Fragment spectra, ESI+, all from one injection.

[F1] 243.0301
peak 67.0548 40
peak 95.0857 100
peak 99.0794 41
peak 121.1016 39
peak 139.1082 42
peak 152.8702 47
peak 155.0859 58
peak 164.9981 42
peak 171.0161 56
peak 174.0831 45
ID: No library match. No formula scored well. Elutes at 8.8 min.

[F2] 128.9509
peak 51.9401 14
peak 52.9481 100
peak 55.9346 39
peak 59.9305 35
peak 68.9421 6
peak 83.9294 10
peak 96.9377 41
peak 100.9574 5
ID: Reads as inorganic or metal-containing ion. Elutes at 12.7 min.

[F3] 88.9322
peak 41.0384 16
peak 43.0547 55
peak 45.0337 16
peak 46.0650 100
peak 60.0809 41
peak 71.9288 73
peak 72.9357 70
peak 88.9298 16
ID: Probably not a sample metabolite as such: iron adduct ion, FeHO2+. Elutes at 12.1 min.

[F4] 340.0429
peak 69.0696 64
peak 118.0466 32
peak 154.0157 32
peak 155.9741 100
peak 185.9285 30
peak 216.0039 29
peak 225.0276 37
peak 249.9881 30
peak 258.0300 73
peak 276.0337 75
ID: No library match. No formula scored well. By mass alone: 69.0696 C5H9+. Elutes at 1.5 min.

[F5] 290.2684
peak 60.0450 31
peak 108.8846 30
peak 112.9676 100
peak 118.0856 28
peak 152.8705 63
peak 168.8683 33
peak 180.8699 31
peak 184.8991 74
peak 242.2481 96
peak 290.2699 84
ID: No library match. No formula scored well. By mass alone: 118.0856 C5H12NO2+, 60.0450 C2H6NO+. Elutes at 16.0 min.

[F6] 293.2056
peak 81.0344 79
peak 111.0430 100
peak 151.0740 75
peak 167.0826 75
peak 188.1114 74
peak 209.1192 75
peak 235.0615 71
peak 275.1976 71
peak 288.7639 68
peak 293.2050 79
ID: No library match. No formula scored well. By mass alone: 81.0344 C5H5O+. Elutes at 9.4 min.

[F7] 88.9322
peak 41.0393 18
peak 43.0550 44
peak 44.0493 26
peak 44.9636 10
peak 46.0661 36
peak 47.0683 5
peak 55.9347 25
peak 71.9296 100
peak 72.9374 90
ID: Probably not a sample metabolite as such: iron adduct ion, FeHO2+. Elutes at 10.3 min.

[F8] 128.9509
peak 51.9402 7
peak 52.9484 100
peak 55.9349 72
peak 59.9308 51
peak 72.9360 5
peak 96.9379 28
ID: Reads as inorganic or metal-containing ion. Elutes at 14.1 min.

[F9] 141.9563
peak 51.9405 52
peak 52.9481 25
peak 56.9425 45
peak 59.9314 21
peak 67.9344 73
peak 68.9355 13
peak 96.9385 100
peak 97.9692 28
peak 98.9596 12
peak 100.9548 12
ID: Reads as inorganic or metal-containing ion. Elutes at 15.0 min.

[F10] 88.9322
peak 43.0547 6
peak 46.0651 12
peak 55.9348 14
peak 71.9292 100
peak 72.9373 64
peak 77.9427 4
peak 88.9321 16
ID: Reads as inorganic or metal-containing ion. Elutes at 9.0 min.

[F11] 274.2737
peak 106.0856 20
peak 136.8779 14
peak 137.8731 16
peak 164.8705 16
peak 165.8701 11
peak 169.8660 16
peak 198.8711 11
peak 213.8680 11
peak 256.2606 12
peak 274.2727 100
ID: The ion is C16H36NO2+. Elutes at 14.8 min.

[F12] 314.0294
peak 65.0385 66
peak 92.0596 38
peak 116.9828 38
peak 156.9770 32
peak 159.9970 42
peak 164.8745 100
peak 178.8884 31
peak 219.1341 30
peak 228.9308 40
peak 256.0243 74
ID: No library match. No formula scored well. By mass alone: 65.0385 C5H5+. Elutes at 11.8 min.

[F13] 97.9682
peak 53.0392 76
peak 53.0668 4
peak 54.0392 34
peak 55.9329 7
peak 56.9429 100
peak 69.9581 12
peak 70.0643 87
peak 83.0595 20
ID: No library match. No formula scored well. Elutes at 16.9 min.

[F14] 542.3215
peak 45.0348 5
peak 104.1067 100 = C5H14NO+
peak 105.1014 4
peak 146.9806 5
peak 184.0725 5 = C5H15NO4P+
peak 273.1817 4
peak 337.2767 8
peak 483.2480 49 = C25H40O7P+ loss of C3H9N
peak 542.3194 50 = C28H49NO7P+ (precursor)
ID: A weak lead: LPC 20:5, C28H48NO7P, [M+H]+. Elutes at 11.6 min.

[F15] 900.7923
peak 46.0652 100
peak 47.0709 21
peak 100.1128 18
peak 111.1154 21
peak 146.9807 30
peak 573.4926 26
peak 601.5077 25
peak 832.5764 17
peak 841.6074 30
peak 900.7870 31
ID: Best ion formula, uncertain: C57H104NO6+. What was isolated is the M+2 isotope of that ion. Elutes at 18.5 min.

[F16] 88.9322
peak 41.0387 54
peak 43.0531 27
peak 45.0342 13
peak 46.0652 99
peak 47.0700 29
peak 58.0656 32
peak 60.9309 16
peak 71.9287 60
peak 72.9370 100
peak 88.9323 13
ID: Probably not a sample metabolite as such: iron adduct ion, FeHO2+. Elutes at 13.2 min.

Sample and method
Organism: Homo sapiens
Mass spectrometer: 6545 Q-TOF LC/MS
Dose: 5 uL injection
Method: reversed-phase LC
Study: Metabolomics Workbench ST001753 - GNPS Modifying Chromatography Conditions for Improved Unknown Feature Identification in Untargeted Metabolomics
Keywords: GNPS
